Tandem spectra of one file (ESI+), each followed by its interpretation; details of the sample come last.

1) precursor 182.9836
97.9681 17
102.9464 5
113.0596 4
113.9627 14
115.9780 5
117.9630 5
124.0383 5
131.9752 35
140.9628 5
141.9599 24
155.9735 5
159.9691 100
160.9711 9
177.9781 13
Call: Likely inorganic or metal-containing ion. RT = 36 s

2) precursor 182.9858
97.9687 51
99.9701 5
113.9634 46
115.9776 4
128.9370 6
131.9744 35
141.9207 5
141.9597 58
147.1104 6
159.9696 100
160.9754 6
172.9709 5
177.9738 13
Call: Likely inorganic or metal-containing ion. RT = 45 s

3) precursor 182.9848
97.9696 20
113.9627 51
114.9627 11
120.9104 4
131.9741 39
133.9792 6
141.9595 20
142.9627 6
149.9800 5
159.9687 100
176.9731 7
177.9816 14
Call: Likely inorganic or metal-containing ion. RT = 83 s

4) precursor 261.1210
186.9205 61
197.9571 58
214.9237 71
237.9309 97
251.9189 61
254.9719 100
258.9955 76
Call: Best ion formula, uncertain: C12H18N2NaO3+. This ion alone may not settle the call. RT = 144 s

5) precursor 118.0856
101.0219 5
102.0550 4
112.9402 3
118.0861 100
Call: Best ion formula, uncertain: C5H12NO2+. RT = 207 s

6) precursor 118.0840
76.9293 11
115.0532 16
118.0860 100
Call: Best ion formula, uncertain: C5H12NO2+. RT = 219 s

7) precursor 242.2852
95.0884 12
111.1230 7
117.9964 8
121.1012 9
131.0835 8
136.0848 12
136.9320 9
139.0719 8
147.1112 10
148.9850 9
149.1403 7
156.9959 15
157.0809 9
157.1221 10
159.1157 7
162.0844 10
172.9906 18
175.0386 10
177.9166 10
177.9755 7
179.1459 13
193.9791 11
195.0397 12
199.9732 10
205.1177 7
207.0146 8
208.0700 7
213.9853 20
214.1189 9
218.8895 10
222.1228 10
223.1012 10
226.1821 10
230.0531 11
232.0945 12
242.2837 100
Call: Best ion formula, uncertain: C16H36N+. This scan alone may not settle the call. Much of the strong signal is not assigned to this ion. RT = 236 s

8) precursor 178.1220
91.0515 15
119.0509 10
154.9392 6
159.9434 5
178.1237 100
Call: Ion formula C11H16NO+; adduct and structure open. RT = 267 s

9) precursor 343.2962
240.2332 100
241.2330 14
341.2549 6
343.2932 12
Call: Ion formula C19H39N2O3+; adduct and structure open. Class: Carboxylic acids and derivatives. This scan alone may not settle the call. RT = 280 s.
Peak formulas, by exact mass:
m/z 240.2332 C15H30NO+
m/z 343.2932 precursor

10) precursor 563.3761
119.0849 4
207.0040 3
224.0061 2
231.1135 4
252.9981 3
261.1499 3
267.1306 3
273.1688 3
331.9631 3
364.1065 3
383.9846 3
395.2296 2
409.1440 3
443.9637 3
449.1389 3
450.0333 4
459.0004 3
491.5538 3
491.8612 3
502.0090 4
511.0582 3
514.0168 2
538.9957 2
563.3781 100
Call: Best ion formula, uncertain: C27H56NaO10+. This ion alone may not settle the call. RT = 280 s

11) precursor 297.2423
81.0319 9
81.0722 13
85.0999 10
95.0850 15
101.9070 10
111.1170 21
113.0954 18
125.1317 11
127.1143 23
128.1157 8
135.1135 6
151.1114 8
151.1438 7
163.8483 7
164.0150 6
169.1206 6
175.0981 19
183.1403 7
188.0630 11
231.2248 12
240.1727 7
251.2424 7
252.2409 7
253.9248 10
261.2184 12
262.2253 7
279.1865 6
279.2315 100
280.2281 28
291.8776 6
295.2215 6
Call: Ion C18H33O3+, likely [M+H]+ of C18H32O3; structure open. RT = 284 s.
Peak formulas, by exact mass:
m/z 95.0850 C7H11+
m/z 111.1170 C8H15+
m/z 113.0954 C7H13O+
m/z 125.1317 C9H17+
m/z 151.1114 C10H15O+
m/z 279.2315 C18H31O2+ (loss of H2O)

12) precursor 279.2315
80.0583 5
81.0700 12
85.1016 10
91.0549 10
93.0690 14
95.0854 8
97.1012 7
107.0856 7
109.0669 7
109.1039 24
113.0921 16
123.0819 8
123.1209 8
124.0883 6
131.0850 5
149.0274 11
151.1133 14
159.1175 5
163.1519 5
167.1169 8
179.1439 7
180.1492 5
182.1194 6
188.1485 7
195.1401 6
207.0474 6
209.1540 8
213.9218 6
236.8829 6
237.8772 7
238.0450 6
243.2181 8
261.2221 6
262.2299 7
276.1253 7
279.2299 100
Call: Ion formula C18H31O2+; adduct and structure open. RT = 285 s

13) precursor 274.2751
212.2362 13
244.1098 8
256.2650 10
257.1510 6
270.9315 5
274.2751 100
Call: Best ion formula, uncertain: C16H36NO2+. RT = 289 s

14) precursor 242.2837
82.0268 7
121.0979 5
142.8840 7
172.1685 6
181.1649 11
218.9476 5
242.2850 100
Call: Best ion formula, uncertain: C16H36N+. RT = 296 s

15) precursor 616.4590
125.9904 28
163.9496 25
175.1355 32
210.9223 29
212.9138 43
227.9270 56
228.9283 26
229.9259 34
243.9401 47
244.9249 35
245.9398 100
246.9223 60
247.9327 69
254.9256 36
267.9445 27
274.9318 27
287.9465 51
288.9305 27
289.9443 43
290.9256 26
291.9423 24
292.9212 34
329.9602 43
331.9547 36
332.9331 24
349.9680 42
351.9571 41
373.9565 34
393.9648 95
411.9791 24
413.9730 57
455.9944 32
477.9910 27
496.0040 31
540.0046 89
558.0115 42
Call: Best ion formula, uncertain: C30H66NO11+. This scan alone may not settle the call. Much of the strong signal is not assigned to this ion. RT = 298 s

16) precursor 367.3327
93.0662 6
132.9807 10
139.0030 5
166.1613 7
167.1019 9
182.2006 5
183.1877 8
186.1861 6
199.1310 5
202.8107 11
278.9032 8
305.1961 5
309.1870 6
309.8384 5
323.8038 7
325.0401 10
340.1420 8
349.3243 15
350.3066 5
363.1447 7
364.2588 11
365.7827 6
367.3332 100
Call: Best ion formula, uncertain: C22H43N2O2+. This scan alone may not settle the call. RT = 304 s

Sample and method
Acquired on: maXis
Study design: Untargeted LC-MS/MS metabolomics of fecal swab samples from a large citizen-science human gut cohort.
Run type: blank
Project: AmericanGut3K dataset
Accession: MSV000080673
